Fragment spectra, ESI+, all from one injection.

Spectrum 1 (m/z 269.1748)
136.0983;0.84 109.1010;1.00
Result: Tentative composition C15H25O4+. This ion alone may not settle the call. The spectrum may be mixed. Eluted at 921 s. Collision energy 30.
Peak assignments: m/z 109.1010 C8H13+ (loss of C7H12O4)

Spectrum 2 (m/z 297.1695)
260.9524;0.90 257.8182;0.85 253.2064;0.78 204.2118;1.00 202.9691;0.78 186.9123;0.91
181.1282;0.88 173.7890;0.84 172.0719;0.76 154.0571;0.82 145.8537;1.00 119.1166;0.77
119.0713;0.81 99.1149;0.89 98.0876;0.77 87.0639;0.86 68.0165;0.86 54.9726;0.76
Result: The ion is C16H25O5+. This ion alone may not settle the call. Some main peaks are unassigned, so the spectrum may be mixed. The spectrum may be mixed. Eluted at 922 s. Collision energy 30.

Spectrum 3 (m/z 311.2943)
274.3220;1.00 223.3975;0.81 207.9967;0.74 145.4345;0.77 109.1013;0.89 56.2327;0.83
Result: Tentative composition C20H39O2+. Possibly formed in the source. Some main peaks are unassigned, so the spectrum may be mixed. The spectrum may be mixed. Eluted at 924 s. Collision energy 30.

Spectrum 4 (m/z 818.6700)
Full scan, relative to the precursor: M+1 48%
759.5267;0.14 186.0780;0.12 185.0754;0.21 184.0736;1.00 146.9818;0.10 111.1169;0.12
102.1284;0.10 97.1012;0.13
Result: Fragments with one fitting formula: 111.1169 C8H15+, 97.1012 C7H13+. Eluted at 925 s. Collision energy 30.

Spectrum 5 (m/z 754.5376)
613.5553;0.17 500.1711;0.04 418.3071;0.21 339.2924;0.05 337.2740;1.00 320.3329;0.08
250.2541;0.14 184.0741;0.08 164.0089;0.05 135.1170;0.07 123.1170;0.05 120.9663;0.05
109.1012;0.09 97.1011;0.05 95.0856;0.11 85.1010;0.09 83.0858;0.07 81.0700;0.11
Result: Likely the lipid PE 35:1 (C40H78NO8P, [M+Na]+). This ion alone may not settle the call. The spectrum may be mixed. Eluted at 927 s. Collision energy 30.
Peak assignments: m/z 81.0700 C6H9+; m/z 83.0858 C6H11+; m/z 85.1010 C6H13+; m/z 95.0856 C7H11+; m/z 97.1011 C7H13+; m/z 109.1012 C8H13+; m/z 123.1170 C9H15+; m/z 135.1170 C10H15+; m/z 164.0089 C2H8NNaO4P+; m/z 337.2740 C21H37O3+; m/z 418.3071 C22H45NO4P+

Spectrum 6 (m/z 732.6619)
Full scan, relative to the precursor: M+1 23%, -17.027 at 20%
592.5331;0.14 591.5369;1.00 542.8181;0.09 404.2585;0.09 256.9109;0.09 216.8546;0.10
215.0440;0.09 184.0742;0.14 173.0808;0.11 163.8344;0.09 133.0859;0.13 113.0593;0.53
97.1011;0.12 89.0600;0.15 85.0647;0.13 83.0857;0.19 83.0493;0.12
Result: Fragments with one fitting formula: 173.0808 C8H13O4+, 133.0859 C6H13O3+, 113.0593 C6H9O2+, 97.1011 C7H13+, 89.0600 C4H9O2+, 85.0647 C5H9O+, 83.0857 C6H11+, 83.0493 C5H7O+. Eluted at 935 s. Collision energy 30.

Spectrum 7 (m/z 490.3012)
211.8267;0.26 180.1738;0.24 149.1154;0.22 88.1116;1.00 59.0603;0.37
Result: Fragments with one fitting formula: 88.1116 C5H14N+, 59.0603 C2H7N2+. The spectrum may be mixed. Eluted at 938 s. Collision energy 30.

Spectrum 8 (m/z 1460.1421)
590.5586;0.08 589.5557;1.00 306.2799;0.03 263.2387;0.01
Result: The ion is C82H161N2O14P2+. This ion alone may not settle the call. Some main peaks are unassigned, so the spectrum may be mixed. Eluted at 946 s. Collision energy 30.

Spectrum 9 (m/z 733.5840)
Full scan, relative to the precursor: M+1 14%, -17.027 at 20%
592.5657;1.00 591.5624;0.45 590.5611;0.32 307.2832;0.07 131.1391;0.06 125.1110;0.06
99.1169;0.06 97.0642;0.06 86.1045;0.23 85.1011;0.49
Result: Tentative composition C40H82N2O7P+. This ion alone may not settle the call. Eluted at 946 s. Collision energy 30.
Peak assignments: m/z 85.1011 C6H13+; m/z 97.0642 C6H9O+; m/z 99.1169 C7H15+; m/z 590.5611 C35H77NO3P+ (loss of C5H5NO4); m/z 592.5657 C38H74NO3+ (loss of C2H8NO4P)

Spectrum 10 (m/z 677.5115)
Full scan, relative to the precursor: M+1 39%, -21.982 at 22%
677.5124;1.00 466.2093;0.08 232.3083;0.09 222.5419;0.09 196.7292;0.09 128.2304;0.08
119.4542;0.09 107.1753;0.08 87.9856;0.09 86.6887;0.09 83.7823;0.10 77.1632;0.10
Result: The ion is C42H70NaO5+. This ion alone may not settle the call. Eluted at 949 s. Collision energy 30.

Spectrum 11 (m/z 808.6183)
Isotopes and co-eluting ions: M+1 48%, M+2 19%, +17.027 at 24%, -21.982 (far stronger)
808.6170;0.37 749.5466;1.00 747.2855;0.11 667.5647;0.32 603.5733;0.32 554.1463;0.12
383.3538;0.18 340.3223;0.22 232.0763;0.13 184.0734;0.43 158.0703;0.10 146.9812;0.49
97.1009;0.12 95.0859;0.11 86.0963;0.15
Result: Tentative composition C45H88NNaO7P+. Eluted at 955 s. Collision energy 30.
Peak assignments: m/z 86.0963 C5H12N+; m/z 95.0859 C7H11+; m/z 97.1009 C7H13+; m/z 146.9812 C2H5NaO4P+; m/z 383.3538 C27H45N+•; m/z 603.5733 C43H73N+•; m/z 667.5647 C44H75O4+ (loss of CH13NNaO3P); m/z 808.6170 precursor

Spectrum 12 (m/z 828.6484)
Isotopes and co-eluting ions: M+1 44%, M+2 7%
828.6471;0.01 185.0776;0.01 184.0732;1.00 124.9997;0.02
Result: Tentative composition C47H91NO8P+. Eluted at 957 s. Collision energy 30.
Peak assignments: m/z 184.0732 C5H15NO4P+; m/z 828.6471 precursor

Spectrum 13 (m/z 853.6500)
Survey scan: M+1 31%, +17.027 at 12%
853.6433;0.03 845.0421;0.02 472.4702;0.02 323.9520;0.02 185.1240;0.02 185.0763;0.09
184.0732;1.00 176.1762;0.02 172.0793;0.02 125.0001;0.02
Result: Tentative composition C49H91NO8P+. Eluted at 960 s. Collision energy 30.

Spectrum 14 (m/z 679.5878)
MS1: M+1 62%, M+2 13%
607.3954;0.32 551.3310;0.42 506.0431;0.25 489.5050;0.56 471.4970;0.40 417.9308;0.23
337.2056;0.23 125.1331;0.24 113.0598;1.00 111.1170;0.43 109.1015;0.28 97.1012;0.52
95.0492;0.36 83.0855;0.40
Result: Fragments with one fitting formula: 113.0598 C6H9O2+, 111.1170 C8H15+, 97.1012 C7H13+, 95.0492 C6H7O+, 83.0855 C6H11+. Eluted at 962 s. Collision energy 30.

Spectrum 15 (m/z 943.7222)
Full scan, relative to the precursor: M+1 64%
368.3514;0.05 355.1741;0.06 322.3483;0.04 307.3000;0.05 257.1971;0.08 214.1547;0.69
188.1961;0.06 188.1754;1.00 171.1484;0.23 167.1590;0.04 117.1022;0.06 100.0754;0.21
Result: Fragments with one fitting formula: 171.1484 C9H19N2O+, 117.1022 C5H13N2O+, 100.0754 C5H10NO+. Eluted at 963 s. Collision energy 30.

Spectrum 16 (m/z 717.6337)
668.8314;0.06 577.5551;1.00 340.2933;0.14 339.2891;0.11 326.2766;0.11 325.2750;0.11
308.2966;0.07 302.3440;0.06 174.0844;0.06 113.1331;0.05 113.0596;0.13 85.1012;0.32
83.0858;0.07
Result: Fragments with one fitting formula: 113.0596 C6H9O2+, 85.1012 C6H13+, 83.0858 C6H11+. Tentative formulas, best first: C41H85N2O7+, score 0.11. The spectrum may be mixed. Eluted at 963 s. Collision energy 30.

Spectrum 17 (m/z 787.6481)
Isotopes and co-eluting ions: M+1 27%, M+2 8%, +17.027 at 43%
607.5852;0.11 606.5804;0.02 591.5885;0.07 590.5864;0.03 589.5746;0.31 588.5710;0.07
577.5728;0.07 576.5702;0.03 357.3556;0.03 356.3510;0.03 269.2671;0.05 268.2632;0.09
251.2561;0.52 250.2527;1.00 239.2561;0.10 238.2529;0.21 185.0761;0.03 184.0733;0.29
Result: [M+H]+ of HexCer 39:1;O3, C45H87NO9. The selected precursor is its M+1 isotope peak. Eluted at 964 s. Collision energy 30.

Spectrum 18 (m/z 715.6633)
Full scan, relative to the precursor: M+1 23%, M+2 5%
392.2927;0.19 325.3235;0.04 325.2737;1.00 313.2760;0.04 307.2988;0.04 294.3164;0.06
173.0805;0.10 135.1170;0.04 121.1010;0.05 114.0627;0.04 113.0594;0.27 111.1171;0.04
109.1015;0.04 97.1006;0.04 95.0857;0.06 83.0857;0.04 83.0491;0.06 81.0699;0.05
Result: Fragments with one fitting formula: 173.0805 C8H13O4+, 121.1010 C9H13+, 113.0594 C6H9O2+, 95.0857 C7H11+, 83.0491 C5H7O+, 81.0699 C6H9+. Tentative formulas, best first: C44H91O4S+, score 0.09. Eluted at 966 s. Collision energy 30.

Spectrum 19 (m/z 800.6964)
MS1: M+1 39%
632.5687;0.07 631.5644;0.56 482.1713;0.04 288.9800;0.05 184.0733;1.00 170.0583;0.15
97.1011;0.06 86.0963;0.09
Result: Fragments with one fitting formula: 97.1011 C7H13+, 86.0963 C5H12N+. Eluted at 970 s. Collision energy 30.

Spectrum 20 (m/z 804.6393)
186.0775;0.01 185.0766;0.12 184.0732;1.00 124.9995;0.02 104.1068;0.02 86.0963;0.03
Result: A weak lead: PC 37:1, C45H88NO8P, [M+H]+. The selected precursor is its M+2 isotope peak. The spectrum may be mixed. Eluted at 975 s. Collision energy 30.

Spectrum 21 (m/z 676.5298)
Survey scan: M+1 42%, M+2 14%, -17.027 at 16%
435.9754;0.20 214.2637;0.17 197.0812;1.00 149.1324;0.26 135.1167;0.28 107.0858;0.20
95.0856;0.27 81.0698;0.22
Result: Fragments with one fitting formula: 149.1324 C11H17+, 135.1167 C10H15+, 95.0856 C7H11+, 81.0698 C6H9+. Eluted at 977 s. Collision energy 30.

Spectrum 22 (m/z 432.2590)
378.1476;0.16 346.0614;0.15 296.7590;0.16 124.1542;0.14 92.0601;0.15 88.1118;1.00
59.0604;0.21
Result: Fragments with one fitting formula: 88.1118 C5H14N+, 59.0604 C2H7N2+. The spectrum may be mixed. Eluted at 977 s. Collision energy 30.

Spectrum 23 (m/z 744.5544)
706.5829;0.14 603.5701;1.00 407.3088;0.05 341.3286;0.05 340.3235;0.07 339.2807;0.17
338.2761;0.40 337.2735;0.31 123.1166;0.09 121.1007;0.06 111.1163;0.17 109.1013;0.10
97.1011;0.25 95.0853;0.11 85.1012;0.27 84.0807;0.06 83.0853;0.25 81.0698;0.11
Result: Fragments with one fitting formula: 123.1166 C9H15+, 121.1007 C9H13+, 111.1163 C8H15+, 109.1013 C8H13+, 97.1011 C7H13+, 95.0853 C7H11+, 85.1012 C6H13+, 84.0807 C5H10N+, 83.0853 C6H11+, 81.0698 C6H9+. The spectrum may be mixed. Eluted at 977 s. Collision energy 30.

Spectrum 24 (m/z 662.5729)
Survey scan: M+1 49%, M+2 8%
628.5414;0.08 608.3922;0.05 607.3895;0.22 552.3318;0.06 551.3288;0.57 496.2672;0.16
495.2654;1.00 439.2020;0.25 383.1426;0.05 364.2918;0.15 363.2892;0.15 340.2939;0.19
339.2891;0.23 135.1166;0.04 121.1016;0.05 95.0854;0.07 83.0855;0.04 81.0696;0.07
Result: The ion is C41H76NO5+. Some main peaks are unassigned, so the spectrum may be mixed. Eluted at 981 s. Collision energy 30.

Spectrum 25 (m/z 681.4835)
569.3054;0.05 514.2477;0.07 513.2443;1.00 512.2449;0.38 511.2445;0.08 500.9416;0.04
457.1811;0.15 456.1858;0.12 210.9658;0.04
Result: Tentative composition C41H70KO5+. This ion alone may not settle the call. Some main peaks are unassigned, so the spectrum may be mixed. The spectrum may be mixed. Eluted at 983 s. Collision energy 30.

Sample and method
Source: Caenorhabditis elegans
MS platform: Thermo Orbitrap ID-X Tribrid
Genotype: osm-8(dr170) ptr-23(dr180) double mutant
Time: day 1 adult
Material: whole worms (day 1 adults)
Method: positive mode lipidomics, C18
Medium: NGM plates with OP50, 51 mM NaCl
Sample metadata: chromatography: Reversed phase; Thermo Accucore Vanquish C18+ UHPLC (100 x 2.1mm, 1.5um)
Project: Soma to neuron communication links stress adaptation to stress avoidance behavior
